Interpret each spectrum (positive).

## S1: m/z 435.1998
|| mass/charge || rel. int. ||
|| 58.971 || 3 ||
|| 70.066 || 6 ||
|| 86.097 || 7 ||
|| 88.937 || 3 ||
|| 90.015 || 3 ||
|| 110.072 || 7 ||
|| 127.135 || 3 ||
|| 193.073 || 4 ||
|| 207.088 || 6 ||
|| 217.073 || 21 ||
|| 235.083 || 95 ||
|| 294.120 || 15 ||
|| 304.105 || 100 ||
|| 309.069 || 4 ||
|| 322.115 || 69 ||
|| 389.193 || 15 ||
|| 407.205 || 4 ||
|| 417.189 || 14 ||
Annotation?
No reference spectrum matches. Formula candidates: C19H27N6O6+ (score 0.65, explains 74%). If right, neutral C19H26N6O6, [M+H]+. Assuming C19H27N6O6+: fragments: 417.189 C19H25N6O5+, 322.115 C13H16N5O5+, 304.105 C13H14N5O4+, 294.120 C12H16N5O4+, 235.083 C10H11N4O3+, 217.073 C10H9N4O2+, 207.088 C9H11N4O2+, 110.072 C5H8N3+, 86.097 C5H12N+, 70.066 C4H8N+. Neutral losses: H2O to 417.189. tR 4.8 min.

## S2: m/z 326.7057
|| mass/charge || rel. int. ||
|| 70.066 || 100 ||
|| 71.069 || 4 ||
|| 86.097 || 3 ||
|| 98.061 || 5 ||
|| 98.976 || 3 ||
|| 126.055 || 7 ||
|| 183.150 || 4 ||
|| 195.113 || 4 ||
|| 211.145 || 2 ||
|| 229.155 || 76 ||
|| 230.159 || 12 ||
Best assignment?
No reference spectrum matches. No confident formula. Fragments with one fitting formula: 126.055 C6H8NO2+, 98.061 C5H8NO+. tR 4.7 min.

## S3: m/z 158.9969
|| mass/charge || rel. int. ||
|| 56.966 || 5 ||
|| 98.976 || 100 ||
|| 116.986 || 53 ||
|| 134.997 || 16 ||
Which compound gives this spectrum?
Likely inorganic or metal-containing ion. tR 4.8 min.

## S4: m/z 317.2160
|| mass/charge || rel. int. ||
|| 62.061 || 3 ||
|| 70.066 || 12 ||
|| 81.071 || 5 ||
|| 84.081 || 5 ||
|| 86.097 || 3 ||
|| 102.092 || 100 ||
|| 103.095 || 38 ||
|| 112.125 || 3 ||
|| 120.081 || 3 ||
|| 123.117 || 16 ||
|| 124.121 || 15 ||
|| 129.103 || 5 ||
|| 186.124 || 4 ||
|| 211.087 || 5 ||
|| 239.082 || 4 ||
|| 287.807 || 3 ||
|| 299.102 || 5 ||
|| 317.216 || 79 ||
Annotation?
Likely formula C16H29NO5 ([M+H]+, ion C16H30NO5+). What was isolated is the M+1 isotope of that ion. tR 4.8 min.

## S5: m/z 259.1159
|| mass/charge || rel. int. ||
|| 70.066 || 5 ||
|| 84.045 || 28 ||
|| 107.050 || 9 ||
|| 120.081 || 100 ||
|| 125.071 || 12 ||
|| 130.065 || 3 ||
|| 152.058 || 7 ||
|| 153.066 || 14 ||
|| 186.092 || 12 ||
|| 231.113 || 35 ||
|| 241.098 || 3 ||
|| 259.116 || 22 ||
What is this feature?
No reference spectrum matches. No confident formula. Fragments with one fitting formula: 153.066 C7H9N2O2+, 125.071 C6H9N2O+, 120.081 C8H10N+, 107.050 C7H7O+, 84.045 C4H6NO+. tR 4.8 min.

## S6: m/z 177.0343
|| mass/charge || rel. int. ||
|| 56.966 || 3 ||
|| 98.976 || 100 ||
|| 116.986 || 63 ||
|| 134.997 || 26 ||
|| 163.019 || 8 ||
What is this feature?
Probably not a sample metabolite as such: calcium adduct ion, CaC7H9N2O+. tR 4.8 min.

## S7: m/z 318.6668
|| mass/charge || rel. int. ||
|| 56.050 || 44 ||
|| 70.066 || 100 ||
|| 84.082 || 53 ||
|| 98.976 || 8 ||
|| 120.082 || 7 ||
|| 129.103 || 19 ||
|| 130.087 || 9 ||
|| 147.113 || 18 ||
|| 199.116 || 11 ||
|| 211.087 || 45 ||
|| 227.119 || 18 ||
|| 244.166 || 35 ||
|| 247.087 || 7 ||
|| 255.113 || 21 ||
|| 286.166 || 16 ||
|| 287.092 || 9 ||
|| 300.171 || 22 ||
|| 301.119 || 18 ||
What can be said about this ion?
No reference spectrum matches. No confident formula. Fragments with one fitting formula: 84.082 C5H10N+. tR 4.8 min.

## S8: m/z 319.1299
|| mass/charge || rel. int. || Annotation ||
|| 56.050 || 20 || C3H6N+ ||
|| 70.066 || 48 || C4H8N+ ||
|| 84.082 || 26 || C5H10N+ ||
|| 120.081 || 4 || C8H10N+ (loss of C8H9NO5) ||
|| 129.103 || 13 || C6H13N2O+ (loss of C10H6O4) ||
|| 130.086 || 7 || C6H12NO2+ (loss of C10H7NO3) ||
|| 211.087 || 50 || C13H11N2O+ (loss of C3H8O4) ||
|| 227.118 || 4 || C14H15N2O+ (loss of C2H4O4) ||
|| 241.098 || 7 || C14H13N2O2+ (loss of C2H6O3) ||
|| 244.166 || 11 ||  ||
|| 245.169 || 10 ||  ||
|| 255.113 || 7 || C15H15N2O2+ (loss of CH2O2 + H2O) ||
|| 265.098 || 8 || C16H13N2O2+ (loss of 3 H2O) ||
|| 283.108 || 8 ||  ||
|| 286.166 || 10 ||  ||
|| 287.092 || 9 ||  ||
|| 301.119 || 22 || C16H17N2O4+ (loss of H2O) ||
|| 319.129 || 100 || C16H19N2O5+ precursor ||
Which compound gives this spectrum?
Best ion formula, uncertain: C16H19N2O5+. tR 4.7 min.
Ranked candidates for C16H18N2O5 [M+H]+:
  1-(1H-benzo[f]benzimidazol-2-yl)pentane-1,2,3,4,5-pentol, OCC(O)C(O)C(O)C(O)c1nc2cc3ccccc3cc2[nH]1 (0.10)
  1-(9H-pyrido[3,4-b]indol-1-yl)pentane-1,2,3,4,5-pentol, OCC(O)C(O)C(O)C(O)c1nccc2c1[nH]c1ccccc12 (in silico) (0.07)
  1-(1H-perimidin-2-yl)pentane-1,2,3,4,5-pentol, OCC(O)C(O)C(O)C(O)C1=Nc2cccc3cccc(c23)N1 (0.05)
  something else (0.78)

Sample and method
Source: Pseudomonas fluorescens
Mass spectrometer: Q Exactive
Preparation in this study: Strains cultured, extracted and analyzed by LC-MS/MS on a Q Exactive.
Strain: PgKB31
Data set: Tiny Earth JGI strains Batch 1
